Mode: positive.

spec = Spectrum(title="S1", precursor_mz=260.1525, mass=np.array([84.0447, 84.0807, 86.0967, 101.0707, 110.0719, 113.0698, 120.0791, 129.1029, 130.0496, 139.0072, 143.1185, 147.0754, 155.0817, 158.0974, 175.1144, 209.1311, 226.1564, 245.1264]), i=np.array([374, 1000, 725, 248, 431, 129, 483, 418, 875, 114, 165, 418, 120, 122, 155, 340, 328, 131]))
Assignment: Small ions: 143.1185 C7H15N2O+, 129.1029 C6H13N2O+, 101.0707 C4H9N2O+, 86.0967 C5H12N+, 84.0807 C5H10N+, 84.0447 C4H6NO+. Commonly read as 86.0967 (leucine or isoleucine immonium), 84.0807 (lysine or pipecolate immonium), 84.0447 (glutamate or glutamine fragment), though other structures fit. No formula scored well. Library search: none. RT = 1.0 min

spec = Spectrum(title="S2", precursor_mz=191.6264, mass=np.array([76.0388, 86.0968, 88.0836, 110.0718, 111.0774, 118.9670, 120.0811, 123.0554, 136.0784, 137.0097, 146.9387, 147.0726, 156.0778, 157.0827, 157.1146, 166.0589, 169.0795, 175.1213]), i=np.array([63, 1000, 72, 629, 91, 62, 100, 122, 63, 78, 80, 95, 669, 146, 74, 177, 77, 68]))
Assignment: No formula scored well. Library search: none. RT = 1.0 min

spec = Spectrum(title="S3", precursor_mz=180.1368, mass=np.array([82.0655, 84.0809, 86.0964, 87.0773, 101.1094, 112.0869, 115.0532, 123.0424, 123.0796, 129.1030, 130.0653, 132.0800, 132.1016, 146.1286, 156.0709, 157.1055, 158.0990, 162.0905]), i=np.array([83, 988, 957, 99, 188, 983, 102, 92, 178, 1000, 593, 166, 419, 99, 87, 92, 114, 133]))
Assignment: Small ions: 112.0869 C5H10N3+, 86.0964 C5H12N+, 84.0809 C5H10N+, 82.0655 C5H8N+. Commonly read as 86.0964 (leucine or isoleucine immonium), 84.0809 (lysine or pipecolate immonium), though other structures fit. No formula scored well. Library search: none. RT = 1.0 min

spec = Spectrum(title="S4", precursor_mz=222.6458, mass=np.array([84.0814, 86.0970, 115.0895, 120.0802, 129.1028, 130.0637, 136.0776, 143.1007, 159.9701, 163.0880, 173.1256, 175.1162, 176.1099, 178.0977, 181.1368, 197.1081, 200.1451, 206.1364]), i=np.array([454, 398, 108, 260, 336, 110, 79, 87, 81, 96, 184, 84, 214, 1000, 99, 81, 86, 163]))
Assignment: No formula scored well. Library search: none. RT = 1.0 min

spec = Spectrum(title="S5", precursor_mz=270.1928, mass=np.array([84.0799, 86.0973, 95.0602, 109.0744, 110.0722, 112.0869, 120.0807, 122.0710, 123.0910, 130.0874, 136.0758, 151.0850, 156.0781, 175.1189, 183.1513, 184.1538, 211.1443, 270.1925]), i=np.array([326, 444, 113, 203, 295, 115, 553, 100, 204, 180, 141, 100, 200, 230, 263, 105, 683, 1000]), ann=["", "C5H12N+", "C5H7N2+", "", "C5H8N3+", "C5H10N3+", "C8H10N+", "C6H8N3+", "C7H11N2+", "C6H12NO2+", "C8H10NO+", "C6H9N5+•", "C6H10N3O2+", "C6H15N4O2+ (C6H9N lost)", "", "", "C11H19N2O2+ (CH5N3 lost)", "C12H24N5O2+ precursor"])
Assignment: C12H24N5O2+; most likely C12H23N5O2 as [M+H]+. No structure assigned. Likely class: Carboxylic acids and derivatives. A better scan would help confirm this. Confidence 0.89. RT = 1.1 min.
Ranked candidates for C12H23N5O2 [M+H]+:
- cyclo(L-Leu-Arg), CC(C)CC1NC(=O)C(CCCNC(=N)N)NC1=O 0.15
- CCC(C)C1NC(=O)C(CCCNC(=N)N)NC1=O (in silico) 0.05
- other 0.80

spec = Spectrum(title="S6", precursor_mz=224.1036, mass=np.array([84.0802, 85.0828, 86.0966, 110.0688, 120.0808, 122.0955, 129.1018, 130.0641, 141.9588, 159.0948, 173.1279, 175.1177, 178.0980, 181.1442, 205.1256, 206.1406, 209.1281, 224.1039]), i=np.array([312, 40, 213, 40, 166, 77, 169, 62, 65, 46, 59, 98, 561, 76, 53, 116, 44, 1000]), ann=["C5H10N+", "", "", "", "C8H10N+", "", "", "", "", "", "", "", "C9H12N3O+ (CH2O2 lost)", "", "", "", "", "C10H14N3O3+ precursor"])
Assignment: Tentative composition C10H14N3O3+. This spectrum alone may not be enough to confirm it. Confidence 0.66. RT = 1.1 min.
Ranked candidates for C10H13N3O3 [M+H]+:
- 2-(but-2-enoylamino)-3-(1H-imidazol-5-yl)propanoic acid, CC=CC(=O)NC(Cc1cnc[nH]1)C(=O)O (in silico) 0.07
- C=C(C)C(=O)NC(Cc1cnc[nH]1)C(=O)O 0.05
- other 0.88

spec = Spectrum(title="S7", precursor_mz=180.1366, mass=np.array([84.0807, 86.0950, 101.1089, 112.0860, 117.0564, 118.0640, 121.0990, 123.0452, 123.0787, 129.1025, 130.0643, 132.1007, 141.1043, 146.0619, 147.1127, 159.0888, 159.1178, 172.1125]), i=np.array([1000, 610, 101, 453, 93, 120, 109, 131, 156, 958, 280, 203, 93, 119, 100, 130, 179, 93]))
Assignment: Small ions: 84.0807 C5H10N+. Commonly read as 84.0807 (lysine or pipecolate immonium), though other structures fit. No formula scored well. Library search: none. RT = 1.1 min

spec = Spectrum(title="S8", precursor_mz=270.1924, mass=np.array([84.0426, 84.0805, 86.0960, 98.0611, 110.0722, 120.0808, 129.1026, 136.0728, 137.0652, 147.1100, 156.0758, 175.1185, 177.1036, 179.1540, 183.1510, 195.0867, 211.1433, 270.1924]), i=np.array([191, 277, 339, 242, 216, 486, 212, 138, 116, 101, 137, 111, 138, 123, 238, 124, 343, 1000]), ann=["", "C5H10N+", "C5H12N+", "C5H8NO+", "C5H8N3+", "C8H10N+", "C6H13N2O+", "", "", "", "", "C6H15N4O2+ (C6H9N lost)", "C10H13N2O+ (C2H11N3O lost)", "C11H19N2+ (CH5N3O2 lost)", "", "", "", "C12H24N5O2+ precursor"])
Assignment: C12H24N5O2+; most likely C12H23N5O2 as [M+H]+. No structure assigned. A better scan would help confirm this. Confidence 0.86. RT = 1.1 min.
Ranked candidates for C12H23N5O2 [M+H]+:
- cyclo(L-Leu-Arg), CC(C)CC1NC(=O)C(CCCNC(=N)N)NC1=O 0.15
- CCC(C)C1NC(=O)C(CCCNC(=N)N)NC1=O (in silico) 0.05
- other 0.80

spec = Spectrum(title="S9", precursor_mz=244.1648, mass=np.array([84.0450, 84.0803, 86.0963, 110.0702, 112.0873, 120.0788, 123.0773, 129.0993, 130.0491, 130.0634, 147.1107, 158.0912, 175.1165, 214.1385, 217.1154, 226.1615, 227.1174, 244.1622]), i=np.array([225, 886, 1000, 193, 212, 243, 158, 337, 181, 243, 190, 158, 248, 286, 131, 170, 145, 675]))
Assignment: Small ions: 86.0963 C5H12N+, 84.0803 C5H10N+, 84.0450 C4H6NO+. Commonly read as 86.0963 (leucine or isoleucine immonium), 84.0803 (lysine or pipecolate immonium), 84.0450 (glutamate or glutamine fragment), though other structures fit. No formula scored well. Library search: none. RT = 1.1 min

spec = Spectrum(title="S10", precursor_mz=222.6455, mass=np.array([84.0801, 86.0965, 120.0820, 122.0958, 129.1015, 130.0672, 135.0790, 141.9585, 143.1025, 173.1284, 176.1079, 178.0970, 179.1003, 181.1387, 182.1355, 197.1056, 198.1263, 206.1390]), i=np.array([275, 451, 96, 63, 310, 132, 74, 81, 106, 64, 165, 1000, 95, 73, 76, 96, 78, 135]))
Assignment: No formula scored well. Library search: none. RT = 1.1 min

spec = Spectrum(title="S11", precursor_mz=270.1928, mass=np.array([84.0804, 86.0960, 98.0596, 110.0721, 111.0745, 120.0810, 129.1032, 136.0736, 147.1140, 156.0738, 177.1016, 179.1536, 183.1504, 187.1131, 199.1062, 211.1446, 242.1958, 270.1925]), i=np.array([142, 267, 103, 109, 69, 252, 187, 89, 111, 67, 160, 69, 80, 69, 71, 323, 71, 1000]), ann=["C5H10N+", "C5H12N+", "C5H8NO+", "C5H8N3+", "", "C8H10N+", "C6H13N2O+", "C6H8N4+•", "C6H15N2O2+", "", "C10H13N2O+ (C2H11N3O lost)", "C11H19N2+ (CH5N3O2 lost)", "C10H19N2O+ (C2H5N3O lost)", "", "C7H13N5O2+•", "C11H19N2O2+ (CH5N3 lost)", "", "C12H24N5O2+ precursor"])
Assignment: C12H24N5O2+; most likely C12H23N5O2 as [M+H]+. No structure assigned. A better scan would help confirm this. Confidence 0.88. RT = 1.1 min.
Ranked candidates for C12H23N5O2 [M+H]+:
- cyclo(L-Leu-Arg), CC(C)CC1NC(=O)C(CCCNC(=N)N)NC1=O 0.15
- CCC(C)C1NC(=O)C(CCCNC(=N)N)NC1=O (in silico) 0.05
- other 0.80

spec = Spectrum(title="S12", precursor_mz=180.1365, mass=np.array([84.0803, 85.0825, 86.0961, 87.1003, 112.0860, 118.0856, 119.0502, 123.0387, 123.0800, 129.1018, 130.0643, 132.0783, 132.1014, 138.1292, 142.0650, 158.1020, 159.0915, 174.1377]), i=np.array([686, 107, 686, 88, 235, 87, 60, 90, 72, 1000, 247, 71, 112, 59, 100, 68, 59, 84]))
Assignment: Small ions: 86.0961 C5H12N+, 84.0803 C5H10N+. Commonly read as 86.0961 (leucine or isoleucine immonium), 84.0803 (lysine or pipecolate immonium), though other structures fit. No formula scored well. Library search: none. RT = 1.1 min

spec = Spectrum(title="S13", precursor_mz=264.1689, mass=np.array([84.0442, 84.0808, 86.0959, 95.0583, 110.0701, 112.0856, 119.0488, 129.1013, 136.0751, 175.1191, 187.1055, 200.1344, 202.0955, 222.1152, 230.1481, 233.1285, 240.1428, 264.1680]), i=np.array([249, 1000, 741, 212, 272, 161, 143, 456, 120, 344, 341, 121, 372, 114, 115, 114, 112, 936]), ann=["C4H6NO+", "C5H10N+", "C5H12N+", "C3H8N2Na+", "", "C3H11N3Na+", "C8H7O+", "", "C8H10NO+", "", "", "", "", "", "", "", "", "C12H23N3NaO2+ precursor"])
Assignment: C12H23N3NaO2+; most likely C12H23N3O2 as [M+Na]+. No structure assigned. This ion alone may not settle the call. Confidence 0.81. RT = 1.1 min

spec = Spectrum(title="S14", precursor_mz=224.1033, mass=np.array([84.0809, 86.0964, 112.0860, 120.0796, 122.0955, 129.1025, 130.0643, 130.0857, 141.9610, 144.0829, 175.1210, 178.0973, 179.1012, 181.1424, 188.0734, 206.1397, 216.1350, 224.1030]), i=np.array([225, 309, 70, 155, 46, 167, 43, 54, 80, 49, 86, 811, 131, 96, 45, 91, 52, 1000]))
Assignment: Tentative composition C10H14N3O3+. RT = 1.1 min

spec = Spectrum(title="S15", precursor_mz=264.1693, mass=np.array([84.0433, 84.0816, 86.0957, 87.0994, 110.0703, 120.0807, 129.1008, 130.0961, 136.0768, 175.1200, 176.0830, 187.1103, 197.1038, 198.9700, 202.0961, 230.1530, 248.1033, 264.1688]), i=np.array([215, 704, 628, 104, 163, 110, 479, 169, 131, 333, 105, 117, 112, 117, 159, 104, 217, 1000]), ann=["", "C5H10N+", "C5H12N+", "", "", "C8H10N+", "", "", "C8H10NO+", "C9H16N2Na+ (C3H7NO2 lost)", "", "C11H16NaO+ (CH7N3O lost)", "", "", "", "", "", "C12H23N3NaO2+ precursor"])
Assignment: C12H23N3NaO2+; most likely C12H23N3O2 as [M+Na]+. No structure assigned. This ion alone may not settle the call. Confidence 0.81. RT = 1.1 min

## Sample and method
Source: Eggerthella lenta
Instrument: maXis
Preparation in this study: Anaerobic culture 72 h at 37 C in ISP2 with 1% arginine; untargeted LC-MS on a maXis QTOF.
Setting: anaerobic, 37 C
Method: maXis
Strain: 1356FAA
Time: 72 h
Medium: ISP2 with 1% arginine
Title: UCSF E lenta cultures of 30 isolates
Tags: culture
